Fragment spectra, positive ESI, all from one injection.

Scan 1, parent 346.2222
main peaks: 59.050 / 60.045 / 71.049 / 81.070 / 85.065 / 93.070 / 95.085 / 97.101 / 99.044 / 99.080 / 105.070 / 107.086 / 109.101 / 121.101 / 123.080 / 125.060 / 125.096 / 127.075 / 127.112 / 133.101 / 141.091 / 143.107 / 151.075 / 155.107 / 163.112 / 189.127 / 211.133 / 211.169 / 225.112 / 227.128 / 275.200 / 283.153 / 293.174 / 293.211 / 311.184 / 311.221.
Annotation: Ion formula C17H32NO6+; adduct and structure open. A better scan would help confirm this. Confidence 0.95. Observed at 2.5 min.
Peak formulas, by exact mass: m/z 311.184 C17H27O5+; m/z 293.174 C17H25O4+; m/z 283.153 C15H23O5+; m/z 227.128 C12H19O4+; m/z 211.169 C13H23O2+; m/z 211.133 C12H19O3+; m/z 189.127 C13H17O+; m/z 163.112 C11H15O+; m/z 155.107 C9H15O2+; m/z 151.075 C9H11O2+; m/z 143.107 C8H15O2+; m/z 141.091 C8H13O2+; m/z 133.101 C10H13+; m/z 127.112 C8H15O+; m/z 127.075 C7H11O2+; m/z 125.096 C8H13O+; m/z 125.060 C7H9O2+; m/z 123.080 C8H11O+; m/z 121.101 C9H13+; m/z 109.101 C8H13+; m/z 107.086 C8H11+; m/z 105.070 C8H9+; m/z 99.080 C6H11O+; m/z 99.044 C5H7O2+; m/z 97.101 C7H13+; m/z 95.085 C7H11+; m/z 93.070 C7H9+; m/z 85.065 C5H9O+; m/z 81.070 C6H9+; m/z 71.049 C4H7O+; m/z 59.050 C3H7O+

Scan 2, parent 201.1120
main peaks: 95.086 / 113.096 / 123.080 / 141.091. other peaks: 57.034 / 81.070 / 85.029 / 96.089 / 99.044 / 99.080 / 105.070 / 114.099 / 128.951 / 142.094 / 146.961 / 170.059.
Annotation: Ion C10H17O4+, likely [M+H]+ of C10H16O4; structure open. Confidence 0.87. Observed at 2.5 min.
Peak formulas, by exact mass: m/z 141.091 C8H13O2+; m/z 123.080 C8H11O+; m/z 113.096 C7H13O+; m/z 99.044 C5H7O2+; m/z 95.086 C7H11+; m/z 85.029 C4H5O2+; m/z 81.070 C6H9+; m/z 57.034 C3H5O+

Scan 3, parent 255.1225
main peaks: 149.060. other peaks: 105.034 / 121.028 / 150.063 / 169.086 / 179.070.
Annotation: [M+H]+ of C13H18O5, probably 2-[2-(2-hydroxyethoxy)ethoxy]ethyl benzoate, O=C(OCCOCCOCCO)c1ccccc1. Class: Benzene and substituted derivatives. Confidence 0.79. Observed at 2.6 min.
Peak formulas, by exact mass: m/z 169.086 C9H13O3+; m/z 149.060 C9H9O2+ (*CCOC(=O)c1ccccc1); m/z 105.034 C7H5O+ benzoyl
Ranked candidates for C13H18O5 [M+H]+: 2-[2-(2-hydroxyethoxy)ethoxy]ethyl benzoate, O=C(OCCOCCOCCO)c1ccccc1, p=79%; not listed, p=21%

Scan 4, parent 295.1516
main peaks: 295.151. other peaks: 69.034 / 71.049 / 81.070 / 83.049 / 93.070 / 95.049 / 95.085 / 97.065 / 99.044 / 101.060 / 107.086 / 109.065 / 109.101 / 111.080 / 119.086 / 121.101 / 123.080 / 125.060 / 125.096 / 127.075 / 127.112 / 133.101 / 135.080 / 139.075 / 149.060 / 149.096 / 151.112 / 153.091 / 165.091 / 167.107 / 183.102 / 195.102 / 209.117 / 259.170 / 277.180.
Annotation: Fragments with one fitting formula: 133.101 C10H13+, 121.101 C9H13+, 119.086 C9H11+, 109.101 C8H13+, 107.086 C8H11+, 95.085 C7H11+, 93.070 C7H9+, 81.070 C6H9+. Ranked ion formulas (unconfirmed): C14H24NaO5+ 0.11. Observed at 2.6 min.

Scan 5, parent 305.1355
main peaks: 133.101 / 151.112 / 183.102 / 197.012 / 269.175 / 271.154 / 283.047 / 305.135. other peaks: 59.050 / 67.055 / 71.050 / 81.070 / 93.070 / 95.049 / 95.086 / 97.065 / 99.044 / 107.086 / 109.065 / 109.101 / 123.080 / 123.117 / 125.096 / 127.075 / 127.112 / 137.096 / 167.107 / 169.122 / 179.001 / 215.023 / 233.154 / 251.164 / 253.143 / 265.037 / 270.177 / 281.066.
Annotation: Ion C15H22NaO5+, likely [M+Na]+ of C15H22O5; structure open. A better scan would help confirm this. Confidence 0.83. Observed at 2.6 min.
Peak formulas, by exact mass: m/z 305.135 C15H22NaO5+ precursor; m/z 253.143 C14H21O4+; m/z 183.102 C10H15O3+; m/z 169.122 C10H17O2+; m/z 167.107 C10H15O2+; m/z 151.112 C10H15O+; m/z 137.096 C9H13O+; m/z 133.101 C10H13+; m/z 127.112 C8H15O+; m/z 127.075 C7H11O2+; m/z 125.096 C8H13O+; m/z 123.117 C9H15+; m/z 123.080 C8H11O+; m/z 109.101 C8H13+; m/z 109.065 C7H9O+; m/z 107.086 C8H11+; m/z 99.044 C5H7O2+; m/z 97.065 C6H9O+; m/z 95.086 C7H11+; m/z 95.049 C6H7O+; m/z 93.070 C7H9+; m/z 81.070 C6H9+; m/z 71.050 C4H7O+; m/z 67.055 C5H7+; m/z 59.050 C3H7O+

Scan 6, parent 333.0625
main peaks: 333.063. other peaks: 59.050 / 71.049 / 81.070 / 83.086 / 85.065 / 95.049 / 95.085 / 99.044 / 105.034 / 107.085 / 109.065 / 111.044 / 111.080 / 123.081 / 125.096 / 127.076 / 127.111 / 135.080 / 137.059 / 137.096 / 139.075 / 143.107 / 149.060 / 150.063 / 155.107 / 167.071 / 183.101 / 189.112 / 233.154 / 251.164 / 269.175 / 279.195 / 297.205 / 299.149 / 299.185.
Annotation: Tentatively Sulfadimethoxine, COc1cc(NS(=O)(=O)c2ccc(N)cc2)nc(OC)n1 or a related isomer (C12H14N4O4S, [M+Na]+). This ion alone may not settle the call. Confidence 0.67. Observed at 2.6 min.
Peak formulas, by exact mass: m/z 333.063 C12H14N4NaO4S+ precursor; m/z 167.071 C9H11O3+; m/z 149.060 C9H9O2+; m/z 139.075 C8H11O2+; m/z 137.096 C9H13O+; m/z 137.059 C8H9O2+; m/z 135.080 C9H11O+; m/z 127.076 C7H11O2+; m/z 125.096 C8H13O+; m/z 123.081 C8H11O+; m/z 111.080 C7H11O+; m/z 111.044 C6H7O2+; m/z 109.065 C7H9O+; m/z 107.085 C8H11+; m/z 105.034 C7H5O+; m/z 99.044 C5H7O2+; m/z 95.085 C7H11+; m/z 95.049 C6H7O+; m/z 85.065 C5H9O+; m/z 83.086 C6H11+; m/z 81.070 C6H9+; m/z 71.049 C4H7O+; m/z 59.050 C3H7O+

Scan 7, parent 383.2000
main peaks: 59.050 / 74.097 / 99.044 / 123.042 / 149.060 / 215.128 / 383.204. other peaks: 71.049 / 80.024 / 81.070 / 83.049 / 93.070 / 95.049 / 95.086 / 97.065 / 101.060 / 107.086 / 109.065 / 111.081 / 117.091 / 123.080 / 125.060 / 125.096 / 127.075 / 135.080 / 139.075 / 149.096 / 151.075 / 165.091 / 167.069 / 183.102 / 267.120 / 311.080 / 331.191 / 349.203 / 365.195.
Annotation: Fragments with one fitting formula: 107.086 C8H11+, 95.086 C7H11+, 93.070 C7H9+, 81.070 C6H9+, 80.024 C3H2N3+, 74.097 C4H12N+, 59.050 C3H7O+. Observed at 2.6 min.

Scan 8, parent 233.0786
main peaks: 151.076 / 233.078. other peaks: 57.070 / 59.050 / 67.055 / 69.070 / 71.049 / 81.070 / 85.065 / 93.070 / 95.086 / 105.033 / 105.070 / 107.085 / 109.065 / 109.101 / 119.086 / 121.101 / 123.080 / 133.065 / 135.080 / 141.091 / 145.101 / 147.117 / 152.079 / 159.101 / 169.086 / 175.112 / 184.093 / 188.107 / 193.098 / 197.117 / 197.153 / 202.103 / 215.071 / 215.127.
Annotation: Ion C11H14NaO4+, likely [M+Na]+ of C11H14O4; structure open. Confidence 0.78. Observed at 2.6 min.
Peak formulas, by exact mass: m/z 233.078 C11H14NaO4+ precursor; m/z 169.086 C9H13O3+; m/z 151.076 C9H11O2+; m/z 141.091 C8H13O2+; m/z 135.080 C9H11O+; m/z 133.065 C9H9O+; m/z 123.080 C8H11O+; m/z 121.101 C9H13+; m/z 119.086 C9H11+; m/z 109.101 C8H13+; m/z 109.065 C7H9O+; m/z 107.085 C8H11+; m/z 105.070 C8H9+; m/z 105.033 C7H5O+; m/z 95.086 C7H11+; m/z 93.070 C7H9+; m/z 85.065 C5H9O+; m/z 81.070 C6H9+; m/z 71.049 C4H7O+; m/z 69.070 C5H9+; m/z 67.055 C5H7+; m/z 59.050 C3H7O+; m/z 57.070 C4H9+
Ranked candidates for C11H14O4 [M+Na]+: COc1ccc(CCC(=O)O)cc1OC, p=14%; not listed, p=86%

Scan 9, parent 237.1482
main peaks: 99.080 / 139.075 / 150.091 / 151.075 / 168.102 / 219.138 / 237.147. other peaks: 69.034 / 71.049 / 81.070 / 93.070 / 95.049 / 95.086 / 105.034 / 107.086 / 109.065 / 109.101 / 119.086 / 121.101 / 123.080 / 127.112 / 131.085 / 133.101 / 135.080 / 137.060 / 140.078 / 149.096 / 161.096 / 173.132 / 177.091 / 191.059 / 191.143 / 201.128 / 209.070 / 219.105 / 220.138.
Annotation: Ion C14H21O3+, likely [M+H]+ of C14H20O3; structure open. Confidence 0.85. Observed at 2.6 min.
Peak formulas, by exact mass: m/z 237.147 C14H21O3+ precursor; m/z 219.138 C14H19O2+; m/z 201.128 C14H17O+; m/z 191.143 C13H19O+; m/z 177.091 C11H13O2+; m/z 173.132 C13H17+; m/z 161.096 C11H13O+; m/z 151.075 C9H11O2+; m/z 149.096 C10H13O+; m/z 139.075 C8H11O2+; m/z 137.060 C8H9O2+; m/z 135.080 C9H11O+; m/z 133.101 C10H13+; m/z 131.085 C10H11+; m/z 127.112 C8H15O+; m/z 123.080 C8H11O+; m/z 121.101 C9H13+; m/z 119.086 C9H11+; m/z 109.101 C8H13+; m/z 109.065 C7H9O+; m/z 107.086 C8H11+; m/z 105.034 C7H5O+; m/z 99.080 C6H11O+; m/z 95.086 C7H11+; m/z 95.049 C6H7O+; m/z 93.070 C7H9+; m/z 81.070 C6H9+; m/z 71.049 C4H7O+; m/z 69.034 C4H5O+

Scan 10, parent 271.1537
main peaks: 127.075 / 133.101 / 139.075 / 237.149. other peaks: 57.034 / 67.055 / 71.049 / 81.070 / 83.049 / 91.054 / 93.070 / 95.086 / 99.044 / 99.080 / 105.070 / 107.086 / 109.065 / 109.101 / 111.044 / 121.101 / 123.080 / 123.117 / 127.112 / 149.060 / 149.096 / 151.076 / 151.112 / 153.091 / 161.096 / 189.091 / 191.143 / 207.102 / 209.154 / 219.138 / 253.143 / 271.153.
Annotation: Best ion formula, uncertain: C14H23O5+. This ion alone may not settle the call. Confidence 0.89. Observed at 2.6 min.
Peak formulas, by exact mass: m/z 271.153 C14H23O5+ precursor; m/z 253.143 C14H21O4+; m/z 209.154 C13H21O2+; m/z 207.102 C12H15O3+; m/z 189.091 C12H13O2+; m/z 161.096 C11H13O+; m/z 153.091 C9H13O2+; m/z 151.112 C10H15O+; m/z 151.076 C9H11O2+; m/z 149.096 C10H13O+; m/z 149.060 C9H9O2+; m/z 139.075 C8H11O2+; m/z 133.101 C10H13+; m/z 127.075 C7H11O2+; m/z 123.080 C8H11O+; m/z 111.044 C6H7O2+; m/z 109.101 C8H13+; m/z 109.065 C7H9O+; m/z 107.086 C8H11+; m/z 105.070 C8H9+; m/z 99.080 C6H11O+; m/z 99.044 C5H7O2+; m/z 95.086 C7H11+; m/z 93.070 C7H9+; m/z 91.054 C7H7+; m/z 83.049 C5H7O+; m/z 81.070 C6H9+; m/z 71.049 C4H7O+; m/z 67.055 C5H7+

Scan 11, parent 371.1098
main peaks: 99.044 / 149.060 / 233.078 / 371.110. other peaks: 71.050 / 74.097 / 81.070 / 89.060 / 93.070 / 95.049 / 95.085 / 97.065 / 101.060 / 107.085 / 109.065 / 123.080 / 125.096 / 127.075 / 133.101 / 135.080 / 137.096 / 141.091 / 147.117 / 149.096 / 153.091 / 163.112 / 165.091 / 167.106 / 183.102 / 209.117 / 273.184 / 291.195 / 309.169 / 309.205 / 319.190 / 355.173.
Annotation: Ion C18H20NaO7+, likely [M+Na]+ of C18H20O7; structure open. Confidence 0.81. Observed at 2.6 min.
Peak formulas, by exact mass: m/z 371.110 C18H20NaO7+ precursor; m/z 233.078 C11H14NaO4+; m/z 209.117 C12H17O3+; m/z 183.102 C10H15O3+; m/z 167.106 C10H15O2+; m/z 165.091 C10H13O2+; m/z 163.112 C11H15O+; m/z 153.091 C9H13O2+; m/z 149.096 C10H13O+; m/z 149.060 C9H9O2+; m/z 147.117 C11H15+; m/z 141.091 C8H13O2+; m/z 137.096 C9H13O+; m/z 135.080 C9H11O+; m/z 133.101 C10H13+; m/z 127.075 C7H11O2+; m/z 125.096 C8H13O+; m/z 123.080 C8H11O+; m/z 109.065 C7H9O+; m/z 107.085 C8H11+; m/z 101.060 C5H9O2+; m/z 99.044 C5H7O2+; m/z 97.065 C6H9O+; m/z 95.085 C7H11+; m/z 95.049 C6H7O+; m/z 93.070 C7H9+; m/z 89.060 C4H9O2+; m/z 81.070 C6H9+; m/z 71.050 C4H7O+

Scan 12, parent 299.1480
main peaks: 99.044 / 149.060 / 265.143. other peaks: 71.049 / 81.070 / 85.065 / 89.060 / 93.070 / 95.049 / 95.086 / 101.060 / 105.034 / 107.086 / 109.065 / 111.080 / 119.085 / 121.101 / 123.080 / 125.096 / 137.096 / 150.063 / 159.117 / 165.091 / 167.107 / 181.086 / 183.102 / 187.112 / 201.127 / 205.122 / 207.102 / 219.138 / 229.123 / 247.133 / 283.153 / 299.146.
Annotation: Ion C15H23O6+, likely [M+H]+ of C15H22O6; structure open. Confidence 0.88. Observed at 2.6 min.
Peak formulas, by exact mass: m/z 299.146 C15H23O6+ precursor; m/z 219.138 C14H19O2+; m/z 205.122 C13H17O2+; m/z 183.102 C10H15O3+; m/z 181.086 C10H13O3+; m/z 165.091 C10H13O2+; m/z 149.060 C9H9O2+; m/z 137.096 C9H13O+; m/z 125.096 C8H13O+; m/z 123.080 C8H11O+; m/z 121.101 C9H13+; m/z 109.065 C7H9O+; m/z 105.034 C7H5O+; m/z 101.060 C5H9O2+; m/z 99.044 C5H7O2+; m/z 93.070 C7H9+; m/z 85.065 C5H9O+
Ranked candidates for C15H22O6 [M+H]+: 2-[2-[2-(2-hydroxyethoxy)ethoxy]ethoxy]ethyl benzoate, O=C(OCCOCCOCCOCCO)c1ccccc1, p=49%; O=C(c1ccccc1)C(O)COCCOCCOCCO, p=4%; not listed, p=47%

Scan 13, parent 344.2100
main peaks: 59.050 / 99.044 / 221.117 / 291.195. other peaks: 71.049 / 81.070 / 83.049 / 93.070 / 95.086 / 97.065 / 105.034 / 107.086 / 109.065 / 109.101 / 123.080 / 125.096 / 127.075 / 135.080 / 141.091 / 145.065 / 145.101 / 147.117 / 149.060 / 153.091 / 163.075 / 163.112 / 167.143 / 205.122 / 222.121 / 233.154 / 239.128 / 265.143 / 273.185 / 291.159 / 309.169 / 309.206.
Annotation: Fragments with one fitting formula: 147.117 C11H15+, 145.101 C11H13+, 109.101 C8H13+, 107.086 C8H11+, 95.086 C7H11+, 93.070 C7H9+, 81.070 C6H9+, 59.050 C3H7O+. Observed at 2.6 min.

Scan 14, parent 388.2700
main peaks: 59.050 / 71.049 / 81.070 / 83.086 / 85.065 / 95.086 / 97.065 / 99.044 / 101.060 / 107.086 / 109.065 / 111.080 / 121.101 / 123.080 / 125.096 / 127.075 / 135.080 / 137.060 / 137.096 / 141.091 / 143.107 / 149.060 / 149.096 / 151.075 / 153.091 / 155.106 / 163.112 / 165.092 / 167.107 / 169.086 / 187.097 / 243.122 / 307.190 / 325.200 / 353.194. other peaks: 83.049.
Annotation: Best ion formula, uncertain: C20H38NO6+. This ion alone may not settle the call. Confidence 0.59. Observed at 2.6 min.
Peak formulas, by exact mass: m/z 325.200 C18H29O5+; m/z 307.190 C18H27O4+; m/z 243.122 C12H19O5+; m/z 187.097 C9H15O4+; m/z 169.086 C9H13O3+; m/z 167.107 C10H15O2+; m/z 165.092 C10H13O2+; m/z 163.112 C11H15O+; m/z 155.106 C9H15O2+; m/z 153.091 C9H13O2+; m/z 151.075 C9H11O2+; m/z 149.096 C10H13O+; m/z 149.060 C9H9O2+; m/z 143.107 C8H15O2+; m/z 141.091 C8H13O2+; m/z 137.096 C9H13O+; m/z 137.060 C8H9O2+; m/z 135.080 C9H11O+; m/z 127.075 C7H11O2+; m/z 125.096 C8H13O+; m/z 123.080 C8H11O+; m/z 121.101 C9H13+; m/z 111.080 C7H11O+; m/z 109.065 C7H9O+; m/z 107.086 C8H11+; m/z 101.060 C5H9O2+; m/z 99.044 C5H7O2+; m/z 97.065 C6H9O+; m/z 95.086 C7H11+; m/z 85.065 C5H9O+; m/z 83.086 C6H11+; m/z 83.049 C5H7O+; m/z 81.070 C6H9+; m/z 71.049 C4H7O+; m/z 59.050 C3H7O+

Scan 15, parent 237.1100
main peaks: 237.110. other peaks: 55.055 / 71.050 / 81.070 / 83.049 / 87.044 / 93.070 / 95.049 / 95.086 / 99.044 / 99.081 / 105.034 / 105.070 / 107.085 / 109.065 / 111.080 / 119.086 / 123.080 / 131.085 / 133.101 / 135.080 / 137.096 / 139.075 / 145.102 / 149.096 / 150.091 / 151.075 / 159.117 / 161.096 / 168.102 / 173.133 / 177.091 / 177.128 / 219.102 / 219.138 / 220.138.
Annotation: Best ion formula, uncertain: C11H18NaO4+. This ion alone may not settle the call. Confidence 0.78. Observed at 2.6 min.
Peak formulas, by exact mass: m/z 237.110 C11H18NaO4+ precursor; m/z 177.091 C11H13O2+; m/z 161.096 C11H13O+; m/z 151.075 C9H11O2+; m/z 149.096 C10H13O+; m/z 145.102 C11H13+; m/z 139.075 C8H11O2+; m/z 137.096 C9H13O+; m/z 135.080 C9H11O+; m/z 133.101 C10H13+; m/z 131.085 C10H11+; m/z 123.080 C8H11O+; m/z 119.086 C9H11+; m/z 111.080 C7H11O+; m/z 109.065 C7H9O+; m/z 107.085 C8H11+; m/z 105.070 C8H9+; m/z 105.034 C7H5O+; m/z 99.081 C6H11O+; m/z 99.044 C5H7O2+; m/z 95.086 C7H11+; m/z 95.049 C6H7O+; m/z 93.070 C7H9+; m/z 87.044 C4H7O2+; m/z 83.049 C5H7O+; m/z 81.070 C6H9+; m/z 71.050 C4H7O+; m/z 55.055 C4H7+

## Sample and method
Organism or sample type: Homo sapiens
Instrument: Q Exactive
This injection: time: day 7; extract: ethanol-water (9:1); material: oral cavity swab; method: C18 reverse phase, positive ESI, Q Exactive
